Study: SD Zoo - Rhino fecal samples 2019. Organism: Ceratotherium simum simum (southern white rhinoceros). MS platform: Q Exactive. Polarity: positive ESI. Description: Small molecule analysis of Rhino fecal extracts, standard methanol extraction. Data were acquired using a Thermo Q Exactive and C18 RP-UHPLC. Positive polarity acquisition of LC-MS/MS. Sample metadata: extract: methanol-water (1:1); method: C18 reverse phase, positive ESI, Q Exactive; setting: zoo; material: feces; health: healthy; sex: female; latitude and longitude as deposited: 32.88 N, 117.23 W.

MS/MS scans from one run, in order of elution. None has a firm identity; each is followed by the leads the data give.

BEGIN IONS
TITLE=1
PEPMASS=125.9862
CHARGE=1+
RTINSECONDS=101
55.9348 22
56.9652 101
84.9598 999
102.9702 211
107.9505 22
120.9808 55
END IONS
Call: Likely calcium adduct ion: CaC3H4NO2+. Estimated probability 0.65.

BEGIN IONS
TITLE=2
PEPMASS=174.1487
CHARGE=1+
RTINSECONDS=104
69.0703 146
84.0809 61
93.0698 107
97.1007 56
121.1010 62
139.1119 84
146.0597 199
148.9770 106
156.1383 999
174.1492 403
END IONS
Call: Tentatively 9-aminononanoic acid, NCCCCCCCCC(=O)O (C9H19NO2, [M+H]+). Estimated probability 0.66.
Peak assignments: 69.0703 = C5H9+; 84.0809 = C5H10N+ loss of C4H10O2; 93.0698 = C7H9+ loss of C2H11NO2; 97.1007 = C7H13+ loss of C2H7NO2; 121.1010 = C9H13+ loss of 2 H2O + NH3; 139.1119 = C9H15O+ loss of H2O + NH3; 156.1383 = C9H18NO+ loss of H2O; 174.1492 = C9H20NO2+ (precursor)
Structure candidates for C9H19NO2 [M+H]+, most likely first: 66% 9-aminononanoic acid, NCCCCCCCCC(=O)O; 34% something else

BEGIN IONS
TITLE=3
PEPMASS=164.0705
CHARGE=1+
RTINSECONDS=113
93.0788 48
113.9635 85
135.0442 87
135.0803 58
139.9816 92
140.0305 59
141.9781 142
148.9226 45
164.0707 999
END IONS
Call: The ion is C9H10NO2+. This scan alone may not settle the call.

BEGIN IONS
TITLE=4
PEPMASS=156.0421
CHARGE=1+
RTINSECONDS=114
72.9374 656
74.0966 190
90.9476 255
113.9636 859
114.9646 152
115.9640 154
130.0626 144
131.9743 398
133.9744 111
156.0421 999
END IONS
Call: Not annotated.

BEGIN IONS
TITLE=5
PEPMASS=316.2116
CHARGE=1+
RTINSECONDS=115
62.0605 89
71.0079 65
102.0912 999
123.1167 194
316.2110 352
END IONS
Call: Likely formula C16H29NO5 ([M+H]+, ion C16H30NO5+). Estimated probability 0.89.
Peak assignments: 62.0605 = C2H8NO+; 102.0912 = C5H12NO+; 123.1167 = C9H15+; 316.2110 = C16H30NO5+ (precursor)

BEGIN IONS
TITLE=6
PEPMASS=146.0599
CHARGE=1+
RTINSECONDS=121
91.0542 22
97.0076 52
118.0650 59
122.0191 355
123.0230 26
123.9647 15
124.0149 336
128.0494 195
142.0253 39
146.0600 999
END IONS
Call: The ion is C9H8NO+.

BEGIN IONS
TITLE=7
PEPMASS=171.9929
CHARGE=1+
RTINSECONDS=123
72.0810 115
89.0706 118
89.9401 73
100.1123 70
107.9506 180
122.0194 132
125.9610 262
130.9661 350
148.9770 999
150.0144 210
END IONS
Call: Reads as inorganic or metal-containing ion. Estimated probability 0.80.

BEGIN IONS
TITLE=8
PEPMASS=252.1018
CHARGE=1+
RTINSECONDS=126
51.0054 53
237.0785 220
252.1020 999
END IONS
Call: Best ion formula, uncertain: C16H14NO2+. This scan alone may not settle the call. Estimated probability 0.78.
Peak assignments: 237.0785 = C15H11NO2+•; 252.1020 = C16H14NO2+ (precursor)

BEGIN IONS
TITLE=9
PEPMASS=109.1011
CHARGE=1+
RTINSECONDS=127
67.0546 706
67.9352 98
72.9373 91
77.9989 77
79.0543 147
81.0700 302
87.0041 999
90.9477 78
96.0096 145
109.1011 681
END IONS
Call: The ion is C8H13+. This scan alone may not settle the call. Estimated probability 0.98.
Peak assignments: 67.0546 = C5H7+ loss of C3H6; 79.0543 = C6H7+ loss of C2H6; 81.0700 = C6H9+ loss of C2H4; 109.1011 = C8H13+ (precursor)

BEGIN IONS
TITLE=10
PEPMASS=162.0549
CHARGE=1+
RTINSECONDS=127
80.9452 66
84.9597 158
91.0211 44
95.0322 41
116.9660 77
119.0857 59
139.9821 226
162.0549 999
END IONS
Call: Best ion formula, uncertain: C9H8NO2+. This scan alone may not settle the call.

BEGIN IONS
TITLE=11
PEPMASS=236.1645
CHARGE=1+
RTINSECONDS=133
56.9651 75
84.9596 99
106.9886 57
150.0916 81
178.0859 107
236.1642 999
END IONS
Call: Likely formula C14H21NO2 ([M+H]+, ion C14H22NO2+).

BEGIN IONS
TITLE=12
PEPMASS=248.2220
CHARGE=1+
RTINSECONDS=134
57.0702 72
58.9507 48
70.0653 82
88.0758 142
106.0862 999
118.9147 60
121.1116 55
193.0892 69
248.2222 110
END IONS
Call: Likely formula C13H29NO3 ([M+H]+, ion C13H30NO3+). Estimated probability 0.81.
Peak assignments: 57.0702 = C4H9+; 70.0653 = C4H8N+; 88.0758 = C4H10NO+; 106.0862 = C4H12NO2+; 248.2222 = C13H30NO3+ (precursor)

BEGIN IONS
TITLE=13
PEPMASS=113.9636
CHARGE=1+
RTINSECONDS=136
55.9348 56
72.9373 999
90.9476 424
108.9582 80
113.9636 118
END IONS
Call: Reads as inorganic or metal-containing ion. Estimated probability 0.80.

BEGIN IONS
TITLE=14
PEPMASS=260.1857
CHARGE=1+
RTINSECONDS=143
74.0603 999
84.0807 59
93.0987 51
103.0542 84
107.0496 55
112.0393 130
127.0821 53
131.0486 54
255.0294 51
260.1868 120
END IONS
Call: Best ion formula, uncertain: C13H26NO4+. Estimated probability 0.86.
Peak assignments: 74.0603 = C3H8NO+; 84.0807 = C5H10N+; 103.0542 = C8H7+; 107.0496 = C7H7O+; 112.0393 = C5H6NO2+; 131.0486 = C9H7O+; 260.1868 = C13H26NO4+ (precursor)

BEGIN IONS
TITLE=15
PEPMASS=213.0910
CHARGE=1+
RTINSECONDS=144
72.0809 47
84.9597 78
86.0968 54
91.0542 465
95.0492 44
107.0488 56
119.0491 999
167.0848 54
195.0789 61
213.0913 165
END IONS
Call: Tentatively stilbene-4,4'-diol, Oc1ccc(C=Cc2ccc(O)cc2)cc1 (C14H12O2, [M+H]+). Likely class: Stilbenes. Estimated probability 0.55.
Peak assignments: 91.0542 = C7H7+; 95.0492 = C6H7O+; 107.0488 = C7H7O+; 119.0491 = C8H7O+ loss of C6H6O; 167.0848 = C13H11+ loss of CH2O2; 213.0913 = C14H13O2+ (precursor)
Structure candidates for C14H12O2 [M+H]+, most likely first: 55% stilbene-4,4'-diol, Oc1ccc(C=Cc2ccc(O)cc2)cc1; 5% 3-[(E)-2-(4-hydroxyphenyl)ethenyl]phenol, Oc1ccc(C=Cc2cccc(O)c2)cc1; 40% something else

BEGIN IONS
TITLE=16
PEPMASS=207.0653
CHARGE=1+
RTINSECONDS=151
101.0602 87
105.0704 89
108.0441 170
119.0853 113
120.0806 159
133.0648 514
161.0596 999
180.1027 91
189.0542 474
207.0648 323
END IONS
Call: Formula candidates: C11H11O4+ (50% of fragment height). If right, neutral C11H10O4, [M+H]+. Assuming C11H11O4+: fragments: 189.0542 C11H9O3+, 161.0596 C10H9O2+, 133.0648 C9H9O+, 119.0853 C9H11+, 105.0704 C8H9+. Mass differences fit H2O to 189.0542, CH2O2 to 161.0596, C2H2O3 to 133.0648.

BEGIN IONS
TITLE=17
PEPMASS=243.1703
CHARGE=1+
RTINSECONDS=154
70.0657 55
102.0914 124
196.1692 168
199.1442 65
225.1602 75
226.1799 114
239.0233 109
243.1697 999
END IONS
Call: Best ion formula, uncertain: C12H23N2O3+. This scan alone may not settle the call.

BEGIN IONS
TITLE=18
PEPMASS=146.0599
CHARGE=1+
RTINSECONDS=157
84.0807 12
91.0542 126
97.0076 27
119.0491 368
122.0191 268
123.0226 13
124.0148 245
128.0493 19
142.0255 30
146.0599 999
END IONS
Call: The ion is C9H8NO+.

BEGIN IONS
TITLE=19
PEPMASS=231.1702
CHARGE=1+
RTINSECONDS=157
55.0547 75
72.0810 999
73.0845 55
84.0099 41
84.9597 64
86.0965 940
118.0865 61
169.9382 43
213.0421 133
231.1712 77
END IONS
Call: [M+H]+ of C11H22N2O3; a weak lead is ValylIsoleucine, CCC(C)C(NC(=O)C(N)C(C)C)C(=O)O or something close to it. Estimated probability 0.54.
Peak assignments: 55.0547 = C4H7+; 72.0810 = C4H10N+; 86.0965 = C5H12N+; 118.0865 = C5H12NO2+; 231.1712 = C11H23N2O3+ (precursor)

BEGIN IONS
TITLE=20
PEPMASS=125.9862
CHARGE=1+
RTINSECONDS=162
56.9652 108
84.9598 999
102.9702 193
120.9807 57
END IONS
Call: Likely calcium adduct ion: CaC3H4NO2+. Estimated probability 0.65.

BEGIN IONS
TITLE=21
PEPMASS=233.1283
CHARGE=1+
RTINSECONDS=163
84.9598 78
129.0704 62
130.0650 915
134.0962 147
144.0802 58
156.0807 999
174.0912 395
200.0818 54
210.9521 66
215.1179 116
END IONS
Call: Tentatively N-acetyl-l-tryptophanol, CC(=O)NC(CO)Cc1c[nH]c2ccccc12 (C13H16N2O2, [M+H]+). Estimated probability 0.61.
Peak assignments: 129.0704 = C10H9+; 130.0650 = C9H8N+; 134.0962 = C9H12N+ loss of C4H5NO2; 144.0802 = C10H10N+ loss of C3H7NO2; 156.0807 = C11H10N+ loss of C2H7NO2; 174.0912 = C11H12NO+ loss of C2H5NO; 215.1179 = C13H15N2O+ loss of H2O
Structure candidates for C13H16N2O2 [M+H]+, most likely first: 61% N-acetyl-l-tryptophanol, CC(=O)NC(CO)Cc1c[nH]c2ccccc12; 39% something else

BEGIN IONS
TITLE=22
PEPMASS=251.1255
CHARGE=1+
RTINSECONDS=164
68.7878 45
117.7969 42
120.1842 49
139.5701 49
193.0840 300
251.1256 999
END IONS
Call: Best ion formula, uncertain: C12H20NaO4+. This scan alone may not settle the call. Estimated probability 0.86.
Peak assignments: 193.0840 = C9H14NaO3+ loss of C3H6O; 251.1256 = C12H20NaO4+ (precursor)

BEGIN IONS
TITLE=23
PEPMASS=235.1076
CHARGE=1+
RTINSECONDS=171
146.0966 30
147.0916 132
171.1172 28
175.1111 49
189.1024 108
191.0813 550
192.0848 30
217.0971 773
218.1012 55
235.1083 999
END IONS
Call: Tentatively 4-(2-hydroxyethyl)-6,7-dimethyl-1H-quinoxaline-2,3-dione, Cc1cc2[nH]c(=O)c(=O)n(CCO)c2cc1C (C12H14N2O3, [M+H]+). Estimated probability 0.55.
Peak assignments: 147.0916 = C9H11N2+ loss of C3H4O3; 189.1024 = C11H13N2O+ loss of CH2O2; 191.0813 = C10H11N2O2+ loss of C2H4O; 217.0971 = C12H13N2O2+ loss of H2O; 235.1083 = C12H15N2O3+ (precursor)
Structure candidates for C12H14N2O3 [M+H]+, most likely first: 55% 4-(2-hydroxyethyl)-6,7-dimethyl-1H-quinoxaline-2,3-dione, Cc1cc2[nH]c(=O)c(=O)n(CCO)c2cc1C; 45% something else

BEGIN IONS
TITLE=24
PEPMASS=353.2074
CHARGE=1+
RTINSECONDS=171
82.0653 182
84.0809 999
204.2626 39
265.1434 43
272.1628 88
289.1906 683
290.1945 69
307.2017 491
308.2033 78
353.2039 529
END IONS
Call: Formula candidates: C18H29N2O5+ (59% of fragment height). If right, neutral C18H28N2O5, [M+H]+. Assuming C18H29N2O5+: peaks explained: 307.2017 C17H27N2O3+, 289.1906 C17H25N2O2+, 265.1434 C15H21O4+, 84.0809 C5H10N+, 82.0653 C5H8N+. Mass differences fit CH2O2 to 307.2017, CH2O2 + H2O to 289.1906.

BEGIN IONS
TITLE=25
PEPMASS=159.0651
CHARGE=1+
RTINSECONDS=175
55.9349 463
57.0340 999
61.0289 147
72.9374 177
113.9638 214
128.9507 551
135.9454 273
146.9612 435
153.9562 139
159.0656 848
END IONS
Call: Best ion formula, uncertain: C7H11O4+. Possibly formed in the source.

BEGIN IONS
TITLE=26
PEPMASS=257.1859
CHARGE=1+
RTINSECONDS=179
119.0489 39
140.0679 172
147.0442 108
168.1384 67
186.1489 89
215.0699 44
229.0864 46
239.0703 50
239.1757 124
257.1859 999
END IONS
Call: Best ion formula, uncertain: C13H25N2O3+. This scan alone may not settle the call.

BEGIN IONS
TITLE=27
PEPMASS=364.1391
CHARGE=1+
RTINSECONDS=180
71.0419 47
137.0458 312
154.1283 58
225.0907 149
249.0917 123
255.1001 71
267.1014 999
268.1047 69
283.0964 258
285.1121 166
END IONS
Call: Likely formula C18H18O7 ([M+NH4]+, ion C18H22NO7+). This scan alone may not settle the call. Estimated probability 0.88.
Peak assignments: 225.0907 = C15H13O2+; 249.0917 = C17H13O2+; 267.1014 = C17H15O3+ loss of CH7NO4; 283.0964 = C17H15O4+ loss of CH7NO3; 285.1121 = C17H17O4+ loss of CH5NO3
Structure candidates for C18H18O7 [M+NH4]+, most likely first: 10% Inumakilactone B, C=CC1OC(=O)C=C2C3(C)C4OC4C(O)C4(C)C(=O)OC(C43)C3OC213; 3% Icacenone, O=C1CC2C(CC3OC(=O)C4C3C23COC4(O)C(O)C3)c2occc21; 3% O=C(O)CCCC1=C(CCCC(=O)O)C(=O)c2c(O)cccc2C1=O; 84% something else

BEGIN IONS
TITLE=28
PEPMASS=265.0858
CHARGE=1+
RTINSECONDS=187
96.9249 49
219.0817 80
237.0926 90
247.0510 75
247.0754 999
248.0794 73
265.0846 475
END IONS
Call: Likely formula C17H12O3 ([M+H]+, ion C17H13O3+). This scan alone may not settle the call. Estimated probability 0.75.
Peak assignments: 247.0754 = C17H11O2+ loss of H2O; 265.0846 = C17H13O3+ (precursor)

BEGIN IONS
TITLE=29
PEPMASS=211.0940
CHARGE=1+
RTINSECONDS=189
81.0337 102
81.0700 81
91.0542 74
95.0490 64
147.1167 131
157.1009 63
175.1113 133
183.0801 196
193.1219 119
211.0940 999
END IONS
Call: Likely formula C9H16O4 ([M+Na]+, ion C9H16NaO4+).

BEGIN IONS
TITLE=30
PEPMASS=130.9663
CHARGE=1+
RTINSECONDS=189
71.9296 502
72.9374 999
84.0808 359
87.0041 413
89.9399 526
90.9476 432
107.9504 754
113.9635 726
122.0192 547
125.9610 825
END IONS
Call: Likely iron adduct ion: FeC2H5NO2+. Estimated probability 0.97.

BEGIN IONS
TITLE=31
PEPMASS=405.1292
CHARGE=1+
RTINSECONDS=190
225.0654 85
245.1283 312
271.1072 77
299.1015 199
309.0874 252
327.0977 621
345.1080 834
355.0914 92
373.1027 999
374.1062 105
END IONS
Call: Likely formula C19H20N2O8 ([M+H]+, ion C19H21N2O8+). Estimated probability 0.85.
Peak assignments: 225.0654 = C13H9N2O2+; 245.1283 = C14H17N2O2+; 271.1072 = C15H15N2O3+; 309.0874 = C17H13N2O4+ loss of C2H8O4; 327.0977 = C17H15N2O5+ loss of C2H6O3; 345.1080 = C17H17N2O6+ loss of C2H4O2; 355.0914 = C18H15N2O6+ loss of CH6O2; 373.1027 = C18H17N2O7+ loss of CH4O

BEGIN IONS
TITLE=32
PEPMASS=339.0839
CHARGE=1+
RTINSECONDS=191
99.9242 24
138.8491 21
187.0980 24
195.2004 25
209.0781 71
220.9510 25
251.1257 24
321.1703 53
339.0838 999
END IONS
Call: Best ion formula, uncertain: C17H16NaO6+. This scan alone may not settle the call.

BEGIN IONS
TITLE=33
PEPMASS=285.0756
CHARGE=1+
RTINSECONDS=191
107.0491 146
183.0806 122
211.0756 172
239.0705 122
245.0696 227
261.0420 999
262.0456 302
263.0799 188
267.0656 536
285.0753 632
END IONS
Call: The ion is C16H13O5+. This scan alone may not settle the call.

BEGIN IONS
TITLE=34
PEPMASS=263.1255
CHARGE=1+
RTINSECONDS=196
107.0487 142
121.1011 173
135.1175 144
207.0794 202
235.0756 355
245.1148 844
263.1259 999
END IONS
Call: Best ion formula, uncertain: C13H20NaO4+. This ion alone may not settle the call. Estimated probability 0.64.
Peak assignments: 107.0487 = C7H7O+; 121.1011 = C9H13+; 135.1175 = C10H15+; 245.1148 = C13H18NaO3+ loss of H2O; 263.1259 = C13H20NaO4+ (precursor)
